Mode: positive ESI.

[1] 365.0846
69.964:57 119.019:91 131.019:55 143.019:72[C2H7O7+] 161.029:67 173.030:63[C3H9O8+] 185.029:81[C4H9O8+] 185.043:436[C6H10NaO5+] 203.053:999[C6H12NaO6+] 245.050:168
Call: Tentatively Caffeic acid hexoside, O=C(C=Cc1ccc(O)c(O)c1)OC1OC(CO)C(O)C(O)C1O or a related isomer (C15H18O9, [M+Na]+). (p = 0.67). Collision energy 27.5.
Structure candidates for C15H18O9 [M+Na]+, most likely first: 16% Caffeic acid hexoside, O=C(C=Cc1ccc(O)c(O)c1)OC1OC(CO)C(O)C(O)C1O | 4% O=CC(OC(=O)C=Cc1ccc(O)c(O)c1)C(O)C(O)C(O)CO | 80% not listed

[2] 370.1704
85.029:218[C4H5O2+] 89.060:999[C4H9O2+] 91.059:415 97.029:493[C5H5O2+] 135.065:245[C5H11O4+] 137.060:395[C8H9O2+] 158.974:232 208.989:212 227.000:505 234.990:480
Call: Tentative composition C14H28NO10+. (p = 0.61). Collision energy 27.5.

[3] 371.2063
85.029:999[C4H5O2+] 123.044:203[C7H7O2+] 133.101:167[C10H13+] 147.044:140[C9H7O2+] 191.143:129[C13H19O+] 209.153:481[C13H21O2+] 219.101:205 327.122:191 339.123:271 371.206:312[precursor]
Call: Tentative composition C19H31O7+. (p = 0.80). Collision energy 27.5.

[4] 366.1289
69.034:102[C4H5O+] 133.076:106[C8H9N2+] 145.076:124[C9H9N2+] 163.086:144[C9H11N2O+] 189.065:71[C10H9N2O2+] 207.076:999[C10H11N2O3+] 232.071:131[C11H10N3O3+] 279.134:68[C14H19N2O4+ (C2HNO3 lost)] 323.123:505[C15H19N2O6+ (HNCO lost)] 366.129:548[precursor]
Call: Likely formula C16H19N3O7 ([M+H]+, ion C16H20N3O7+). (p = 0.80). Collision energy 27.5.

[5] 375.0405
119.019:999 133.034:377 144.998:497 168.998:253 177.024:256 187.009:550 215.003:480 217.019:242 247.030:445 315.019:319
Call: Mass differences fit C2H4O2 to 315.019. Collision energy 27.5.

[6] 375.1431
79.055:69[C6H7+] 91.055:70[C7H7+] 147.044:92[C9H7O2+] 151.075:179[C9H11O2+] 163.075:101[C10H11O2+] 164.079:85 165.055:999[C9H9O3+] 165.091:151[C10H13O2+] 166.094:70 287.123:57
Call: Likely formula C20H22O7 ([M+H]+, ion C20H23O7+). (p = 0.78). Collision energy 27.5.

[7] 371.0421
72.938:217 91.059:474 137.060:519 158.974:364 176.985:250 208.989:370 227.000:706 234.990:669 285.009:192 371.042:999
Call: Likely iron adduct ion: FeC14H19O8+. (p = 0.74). Collision energy 27.5.

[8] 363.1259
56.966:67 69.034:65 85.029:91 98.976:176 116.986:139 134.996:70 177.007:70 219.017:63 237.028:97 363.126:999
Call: Small ions: 85.029 C4H5O2+. Collision energy 27.5.

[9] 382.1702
69.034:68[C4H5O+] 72.045:80[C3H6NO+] 85.029:93[C4H5O2+] 90.055:555[C3H8NO2+] 98.024:74[C4H4NO2+] 116.034:114[C4H6NO3+] 124.076:91[C7H10NO+] 184.097:150[C9H14NO3+] 202.107:198[C9H16NO4+] 220.118:999[C9H18NO5+]
Call: Tentatively CC(C)(COC1OC(CO)C(O)C(O)C1O)C(O)C(=O)NCCC(=O)O or a related isomer (C15H27NO10, [M+H]+). Likely class: Fatty Acyls. (p = 0.66). Collision energy 27.5.
Structure candidates for C15H27NO10 [M+H]+, most likely first: 22% CC(C)(COC1OC(CO)C(O)C(O)C1O)C(O)C(=O)NCCC(=O)O | 78% not listed

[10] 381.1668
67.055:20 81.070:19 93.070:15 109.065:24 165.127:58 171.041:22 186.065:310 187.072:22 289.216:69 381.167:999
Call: Small ions: 165.127 C11H17O+, 109.065 C7H9O+, 81.070 C6H9+. Formula candidates: C21H26NaO5+ 0.27. Collision energy 27.5.

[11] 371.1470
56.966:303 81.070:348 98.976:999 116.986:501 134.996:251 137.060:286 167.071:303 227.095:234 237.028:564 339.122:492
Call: Mass differences fit CH4O to 339.122. Small ions: 167.071 C9H11O3+, 81.070 C6H9+. Collision energy 27.5.

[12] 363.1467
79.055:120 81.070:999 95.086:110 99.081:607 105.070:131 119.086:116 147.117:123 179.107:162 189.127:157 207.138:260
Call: Formula candidates: C16H27O7S+ 0.87. The first would be C16H26O7S as [M+H]+. Under C16H27O7S+: assigned ions: 207.138 C13H19O2+, 189.127 C13H17O+, 179.107 C11H15O2+, 147.117 C11H15+, 119.086 C9H11+, 105.070 C8H9+, 99.081 C6H11O+, 95.086 C7H11+, 81.070 C6H9+, 79.055 C6H7+. Collision energy 27.5.

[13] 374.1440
69.034:162[C4H5O+] 81.034:119[C5H5O+] 85.029:460[C4H5O2+] 87.008:191[C3H3O3+] 91.055:999[C7H7+] 97.029:137[C5H5O2+] 105.019:239[C3H5O4+] 109.029:127[C6H5O2+] 127.039:273[C6H7O3+] 145.049:137[C6H9O4+]
Call: Tentatively O=C(O)CC(=O)OCC1OC(OCc2ccccc2)C(O)C(O)C1O or a related isomer (C16H20O9, [M+NH4]+). Likely class: Organooxygen compounds. (p = 0.56). Collision energy 27.5.
Structure candidates for C16H20O9 [M+NH4]+, most likely first: 56% O=C(O)CC(=O)OCC1OC(OCc2ccccc2)C(O)C(O)C1O | 44% not listed

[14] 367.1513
131.086:70[C10H11+] 137.059:77[C8H9O2+] 143.085:203[C11H11+] 171.080:198[C12H11O+] 177.091:126[C11H13O2+] 186.065:170[C10H11NaO2+•] 188.083:78[C12H12O2+•] 191.107:142[C12H15O2+] 203.107:481[C13H15O2+] 367.151:999[precursor]
Call: Likely formula C20H24O5 ([M+Na]+, ion C20H24NaO5+). (p = 0.80). Collision energy 27.5.

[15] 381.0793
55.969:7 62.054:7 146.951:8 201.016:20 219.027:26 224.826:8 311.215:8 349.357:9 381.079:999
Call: Tentative composition C15H18NaO10+. Collision energy 27.5.

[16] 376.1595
69.034:25 81.034:27 85.029:89[C4H5O2+] 124.076:34 135.044:999[C8H7O2+] 138.091:26 167.070:28 178.123:25 179.070:145[C10H11O3+] 214.144:127[C11H20NO3+]
Call: Likely formula C16H22O9 ([M+NH4]+, ion C16H26NO9+). (p = 0.75). Collision energy 27.5.
Structure candidates for C16H22O9 [M+NH4]+, most likely first: 15% OCC(COC1OC(CO)C(O)C(O)C1O)c1ccc2c(c1)OCO2 | 85% not listed

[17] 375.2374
93.070:214[C7H9+] 95.086:223[C7H11+] 107.086:272[C8H11+] 121.101:305[C9H13+] 137.060:251[C8H9O2+] 151.039:372[C8H7O3+] 167.070:441[C9H11O3+] 177.164:534[C13H21+] 224.070:999 330.105:376
Call: Tentative composition C19H35O7+. (p = 0.86). Collision energy 27.5.
Structure candidates for C19H34O7 [M+H]+, most likely first: 19% Tsangane L 3-glucoside, CC1=C(CCC(C)O)C(C)(C)CC(OC2OC(CO)C(O)C(O)C2O)C1 | 10% CC1=C(CCC(C)OC2OC(CO)C(O)C(O)C2O)C(C)(C)CC(O)C1 | 5% CC(CCC1C(C)CC(=O)CC1(C)C)OC1OC(CO)C(O)C(O)C1O | 66% not listed

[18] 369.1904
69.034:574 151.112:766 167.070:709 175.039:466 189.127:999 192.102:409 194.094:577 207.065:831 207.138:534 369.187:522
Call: Mass differences fit C6H10O5 to 207.138, C6H12O6 to 189.127. Formula candidates: C19H29O7+ 0.80. The first would be C19H28O7 as [M+H]+. Under C19H29O7+: fragments: 207.138 C13H19O2+, 207.065 C11H11O4+, 189.127 C13H17O+, 175.039 C10H7O3+, 167.070 C9H11O3+, 151.112 C10H15O+, 69.034 C4H5O+. Collision energy 27.5.

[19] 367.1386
59.050:101[C3H7O+] 69.034:148[C4H5O+] 85.029:378[C4H5O2+] 91.055:159[C7H7+] 119.049:197[C8H7O+] 147.044:469[C9H7O2+] 165.055:999[C9H9O3+] 171.065:112[C8H11O4+] 189.076:118[C8H13O5+] 245.081:122[C14H13O4+]
Call: Likely formula C18H22O8 ([M+H]+, ion C18H23O8+). (p = 0.84). Collision energy 27.5.

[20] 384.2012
59.050:223[C3H7O+] 85.065:40[C5H9O+] 101.060:59[C5H9O2+] 105.070:50[C8H9+] 143.106:42[C8H15O2+] 161.060:999[C10H9O2+] 207.065:218[C11H11O4+] 208.073:116[C11H12O4+•] 245.117:43 308.126:58
Call: Tentative composition C19H30NO7+. (p = 0.81). Collision energy 27.5.

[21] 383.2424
71.050:654[C4H7O+] 81.070:999[C6H9+] 85.029:648[C4H5O2+] 93.070:789[C7H9+] 95.086:714[C7H11+] 105.070:930[C8H9+] 107.086:837[C8H11+] 109.101:674[C8H13+] 119.086:839[C9H11+] 133.101:678[C10H13+]
Call: Likely formula C21H34O6 ([M+H]+, ion C21H35O6+). Likely class: Prenol lipids. (p = 0.77). Collision energy 27.5.

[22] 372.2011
85.029:402[C4H5O2+] 93.070:386[C7H9+] 111.081:731[C7H11O+] 122.097:240[C8H12N+] 134.096:871[C9H12N+] 151.112:577[C10H15O+] 152.107:999[C9H14NO+] 192.138:811[C12H18NO+] 210.148:287[C12H20NO2+] 372.202:866[precursor]
Call: Tentative composition C18H30NO7+. (p = 0.87). Collision energy 27.5.

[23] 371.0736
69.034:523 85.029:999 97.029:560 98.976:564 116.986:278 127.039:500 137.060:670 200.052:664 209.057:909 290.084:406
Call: Small ions: 127.039 C6H7O3+, 97.029 C5H5O2+, 85.029 C4H5O2+. Collision energy 27.5.

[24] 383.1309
69.034:8[C4H5O+] 81.070:10[C6H9+] 85.029:13[C4H5O2+] 97.029:13[C5H5O2+] 98.976:8 137.060:20[C8H9O2+] 181.050:12[C9H9O4+] 203.054:9[C8H11O6+] 203.075:48 383.131:999[precursor]
Call: Tentative composition C16H24NaO9+. (p = 0.59). Collision energy 27.5.

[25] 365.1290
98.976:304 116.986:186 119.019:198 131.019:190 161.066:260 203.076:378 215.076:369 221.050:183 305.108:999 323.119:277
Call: Mass differences fit C2H2O to 323.119, C2H4O2 to 305.108, C6H10O5 to 203.076. Collision energy 27.5.

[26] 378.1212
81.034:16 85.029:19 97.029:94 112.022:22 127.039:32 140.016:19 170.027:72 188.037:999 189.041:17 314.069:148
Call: Formula candidates: C15H24NO8S+ 0.89. Under C15H24NO8S+: fragments: 314.069 C13H16NO6S+, 188.037 C7H10NO3S+, 170.027 C7H8NO2S+, 97.029 C5H5O2+. Collision energy 27.5.

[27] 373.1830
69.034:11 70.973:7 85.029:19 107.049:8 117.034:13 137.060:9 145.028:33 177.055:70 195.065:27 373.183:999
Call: Small ions: 107.049 C7H7O+, 85.029 C4H5O2+, 69.034 C4H5O+. Formula candidates: C16H30NaO8+ 0.33. Collision energy 27.5.

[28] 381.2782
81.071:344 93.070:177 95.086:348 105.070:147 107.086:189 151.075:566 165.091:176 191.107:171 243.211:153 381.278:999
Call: Small ions: 107.086 C8H11+, 105.070 C8H9+, 95.086 C7H11+, 93.070 C7H9+. Collision energy 27.5.

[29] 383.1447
56.966:271 69.034:242[C4H5O+] 85.029:441[C4H5O2+] 97.029:249[C5H5O2+] 98.976:359 116.986:232 130.065:349[C9H8N+] 158.060:521[C10H8NO+] 175.087:813[C10H11N2O+] 221.092:999[C11H13N2O3+]
Call: Tentative composition C17H23N2O8+. (p = 0.61). Collision energy 27.5.

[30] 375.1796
105.070:132[C8H9+] 123.081:113[C8H11O+] 137.060:860[C8H9O2+] 151.039:567[C8H7O3+] 151.075:160[C9H11O2+] 163.075:185[C10H11O2+] 167.070:388[C9H11O3+] 177.091:999[C11H13O2+] 193.086:446[C11H13O3+] 203.070:151[C12H11O3+]
Call: Likely formula C21H26O6 ([M+H]+, ion C21H27O6+). (p = 0.83). Collision energy 27.5.

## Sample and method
Organism listed for the study: Cinnamomum camphora
Mass spectrometer: Q Exactive
Title: Reference metabolome of Cinnamomum camphora, several tissues, redundant spectra removed
